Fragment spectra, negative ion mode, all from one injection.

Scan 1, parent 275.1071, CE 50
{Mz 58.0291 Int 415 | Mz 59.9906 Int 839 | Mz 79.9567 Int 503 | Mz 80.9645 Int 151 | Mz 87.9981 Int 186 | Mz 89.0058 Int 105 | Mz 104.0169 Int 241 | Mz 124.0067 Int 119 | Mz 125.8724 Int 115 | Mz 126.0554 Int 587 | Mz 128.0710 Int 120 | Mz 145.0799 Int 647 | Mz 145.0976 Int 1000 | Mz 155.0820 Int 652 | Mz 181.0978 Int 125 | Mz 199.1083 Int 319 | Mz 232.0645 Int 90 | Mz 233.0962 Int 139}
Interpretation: Mass differences fit C2H2O to 233.0962. Tentative composition C11H19N2O4S-. (p = 0.54).

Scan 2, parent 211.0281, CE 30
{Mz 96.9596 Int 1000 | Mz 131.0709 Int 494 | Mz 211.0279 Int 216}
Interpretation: Reads as inorganic or metal-containing ion. (p = 0.80).

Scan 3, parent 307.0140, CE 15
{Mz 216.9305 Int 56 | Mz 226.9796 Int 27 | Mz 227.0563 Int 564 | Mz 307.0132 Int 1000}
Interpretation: Mass differences fit SO3 to 227.0563. Ranked ion formulas (unconfirmed): C10H11O9S- (score 0.35, explains 51%).

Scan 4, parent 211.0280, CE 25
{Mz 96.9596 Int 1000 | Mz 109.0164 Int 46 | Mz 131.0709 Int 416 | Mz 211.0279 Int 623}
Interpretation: Reads as inorganic or metal-containing ion. (p = 0.80).

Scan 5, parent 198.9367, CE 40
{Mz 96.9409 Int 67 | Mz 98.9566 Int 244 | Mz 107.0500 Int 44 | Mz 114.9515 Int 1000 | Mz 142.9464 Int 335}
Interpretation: Reads as inorganic or metal-containing ion. (p = 0.80).

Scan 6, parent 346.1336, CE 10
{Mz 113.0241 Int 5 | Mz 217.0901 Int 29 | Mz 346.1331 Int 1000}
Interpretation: Mass differences fit C5H7NO3 to 217.0901. C15H24NO6S-; most likely C15H25NO6S as [M-H]-. No structure assigned. A better scan would help confirm this. (p = 0.82).

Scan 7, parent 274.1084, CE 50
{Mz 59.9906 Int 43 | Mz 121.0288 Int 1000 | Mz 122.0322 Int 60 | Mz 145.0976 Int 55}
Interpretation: Small ions: 145.0976 C6H13N2O2-. Ranked ion formulas (unconfirmed): C9H17N5O3P- (score 0.39, explains 74%).

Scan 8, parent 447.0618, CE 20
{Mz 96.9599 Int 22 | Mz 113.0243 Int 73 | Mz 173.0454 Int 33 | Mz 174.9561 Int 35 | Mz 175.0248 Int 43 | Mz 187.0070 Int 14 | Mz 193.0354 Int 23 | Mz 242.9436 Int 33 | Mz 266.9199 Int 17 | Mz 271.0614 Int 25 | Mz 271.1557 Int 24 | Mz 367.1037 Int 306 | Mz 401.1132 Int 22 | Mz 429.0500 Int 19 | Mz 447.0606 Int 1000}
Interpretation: Mass differences fit SO3 to 367.1037. Small ions: 113.0243 C5H5O3-. Commonly read as 113.0243 (hexuronic acid or hexose fragment), though other structures fit. Ranked ion formulas (unconfirmed): C17H19O12S- (score 0.15, explains 81%).

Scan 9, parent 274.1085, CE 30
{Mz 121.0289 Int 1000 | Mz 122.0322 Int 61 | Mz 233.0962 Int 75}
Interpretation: Ranked ion formulas (unconfirmed): C15H16NO4- (score 0.90, explains 48%). The first would be C15H17NO4 as [M-H]-.

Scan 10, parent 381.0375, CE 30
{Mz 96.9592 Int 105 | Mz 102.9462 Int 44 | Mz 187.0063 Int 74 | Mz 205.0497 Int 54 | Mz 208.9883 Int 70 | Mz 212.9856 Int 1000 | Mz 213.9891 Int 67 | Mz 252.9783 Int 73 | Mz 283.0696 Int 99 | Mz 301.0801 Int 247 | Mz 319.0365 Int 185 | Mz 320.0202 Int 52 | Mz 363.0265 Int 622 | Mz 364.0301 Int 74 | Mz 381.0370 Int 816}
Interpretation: Mass differences fit H2O to 363.0265, SO3 to 301.0801. Ranked ion formulas (unconfirmed): C16H11F2N2O5S- (score 0.55, explains 87%). The first would be C16H12F2N2O5S as [M-H]-.

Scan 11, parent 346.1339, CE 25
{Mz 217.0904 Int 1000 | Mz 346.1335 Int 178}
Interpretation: Mass differences fit C5H7NO3 to 217.0904. C15H24NO6S-; most likely C15H25NO6S as [M-H]-. No structure assigned. Class: Carboxylic acids and derivatives. (p = 0.88).

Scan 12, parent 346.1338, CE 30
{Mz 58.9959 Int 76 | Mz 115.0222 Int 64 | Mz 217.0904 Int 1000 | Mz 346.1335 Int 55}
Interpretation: Mass differences fit C5H7NO3 to 217.0904. C15H24NO6S-; most likely C15H25NO6S as [M-H]-. No structure assigned. (p = 0.88).

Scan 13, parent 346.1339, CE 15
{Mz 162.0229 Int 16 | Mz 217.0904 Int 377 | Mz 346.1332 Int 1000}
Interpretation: Mass differences fit C5H7NO3 to 217.0904. C15H24NO6S-; most likely C15H25NO6S as [M-H]-. No structure assigned. (p = 0.87).

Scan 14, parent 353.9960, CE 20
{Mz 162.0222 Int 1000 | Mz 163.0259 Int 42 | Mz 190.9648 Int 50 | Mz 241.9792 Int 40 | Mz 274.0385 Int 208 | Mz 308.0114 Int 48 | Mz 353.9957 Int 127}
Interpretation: Mass differences fit SO3 to 274.0385. Ranked ion formulas (unconfirmed): C10H12NO9S2- (score 0.46, explains 78%).

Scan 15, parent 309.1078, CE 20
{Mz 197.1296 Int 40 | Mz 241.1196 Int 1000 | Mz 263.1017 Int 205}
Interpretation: Mass differences fit CH2O2 to 263.1017. Ranked ion formulas (unconfirmed): C14H17N2O6- (score 0.46, explains 77%).

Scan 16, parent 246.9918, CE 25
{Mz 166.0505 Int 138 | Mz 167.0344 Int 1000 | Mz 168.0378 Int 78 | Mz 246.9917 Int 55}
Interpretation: Mass differences fit SO3 to 167.0344. [M-H]- of C8H8O7S; probably vanillic acid sulfateacid lactone, COc1cc(C(=O)O)ccc1OS(=O)(=O)O or a near isomer. Class: Benzene and substituted derivatives. (p = 0.76).
Ranked candidates for C8H8O7S [M-H]-: vanillic acid sulfateacid lactone, COc1cc(C(=O)O)ccc1OS(=O)(=O)O: 44%; 4-methoxy-3-(sulfooxy)benzoic acid, COc1ccc(C(=O)O)cc1OS(=O)(=O)O: 10%; not listed: 46%

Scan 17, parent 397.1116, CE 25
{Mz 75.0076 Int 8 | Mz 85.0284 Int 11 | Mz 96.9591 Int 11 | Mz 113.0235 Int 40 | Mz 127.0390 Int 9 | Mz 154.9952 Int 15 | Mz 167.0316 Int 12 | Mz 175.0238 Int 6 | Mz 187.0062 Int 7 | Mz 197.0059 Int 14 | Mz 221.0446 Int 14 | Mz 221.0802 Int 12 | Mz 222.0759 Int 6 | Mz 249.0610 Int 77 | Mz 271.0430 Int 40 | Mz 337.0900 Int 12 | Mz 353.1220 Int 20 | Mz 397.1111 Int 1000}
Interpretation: Mass differences fit CO2 to 353.1220, C2H4O2 to 337.0900, C6H8O6 to 221.0802. Small ions: 75.0076 C2H3O3-.

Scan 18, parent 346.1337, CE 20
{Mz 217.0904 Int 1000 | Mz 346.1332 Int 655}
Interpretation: Mass differences fit C5H7NO3 to 217.0904. C15H24NO6S-; most likely C15H25NO6S as [M-H]-. No structure assigned. (p = 0.87).

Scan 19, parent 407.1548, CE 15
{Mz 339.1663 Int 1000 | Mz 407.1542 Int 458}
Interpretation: Ranked ion formulas (unconfirmed): C17H27O11- (score 0.47, explains 92%); C22H23N4O2S- (score 0.17, explains 100%).

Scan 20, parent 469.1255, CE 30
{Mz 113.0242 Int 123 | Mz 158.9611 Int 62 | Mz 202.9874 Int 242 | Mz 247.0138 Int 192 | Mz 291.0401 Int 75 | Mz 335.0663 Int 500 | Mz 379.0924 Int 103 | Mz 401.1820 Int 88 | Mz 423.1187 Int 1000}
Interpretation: Mass differences fit CH2O2 to 423.1187. Small ions: 113.0242 C5H5O3-. Ranked ion formulas (unconfirmed): C15H25N4O11S- (score 0.17, explains 95%).

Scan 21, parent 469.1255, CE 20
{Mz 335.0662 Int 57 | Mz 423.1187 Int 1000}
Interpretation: Mass differences fit CH2O2 to 423.1187. Ranked ion formulas (unconfirmed): C23H21N2O9- (score 0.30, explains 91%).

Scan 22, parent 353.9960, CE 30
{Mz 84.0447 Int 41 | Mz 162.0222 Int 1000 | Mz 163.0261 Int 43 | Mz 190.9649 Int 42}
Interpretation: Ranked ion formulas (unconfirmed): C10H12NO9S2- (score 0.74, explains 78%). The first would be C10H13NO9S2 as [M-H]-.

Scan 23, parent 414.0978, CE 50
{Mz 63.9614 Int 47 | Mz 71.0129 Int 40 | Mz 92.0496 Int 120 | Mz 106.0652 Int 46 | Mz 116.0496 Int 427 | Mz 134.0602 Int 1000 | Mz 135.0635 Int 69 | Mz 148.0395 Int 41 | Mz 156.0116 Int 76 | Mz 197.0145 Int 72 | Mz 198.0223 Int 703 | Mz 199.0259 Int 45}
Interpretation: [M-H]- of C16H21N3O8S; a weak lead is Cc1cc(NS(=O)(=O)c2ccc(NC3OC(CO)C(O)C(O)C3O)cc2)no1 or something close to it. (p = 0.51).
Ranked candidates for C16H21N3O8S [M-H]-: Cc1cc(NS(=O)(=O)c2ccc(NC3OC(CO)C(O)C(O)C3O)cc2)no1: 31%; not listed: 69%

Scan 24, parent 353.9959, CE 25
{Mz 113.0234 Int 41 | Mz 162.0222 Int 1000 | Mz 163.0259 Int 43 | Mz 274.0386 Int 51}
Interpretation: Ranked ion formulas (unconfirmed): C10H12NO9S2- (score 0.45, explains 88%).

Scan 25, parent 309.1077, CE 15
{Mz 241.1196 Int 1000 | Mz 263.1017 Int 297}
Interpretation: Mass differences fit CH2O2 to 263.1017. Ranked ion formulas (unconfirmed): C14H17N2O6- (score 0.40, explains 75%).

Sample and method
Study organism: Homo sapiens
Study: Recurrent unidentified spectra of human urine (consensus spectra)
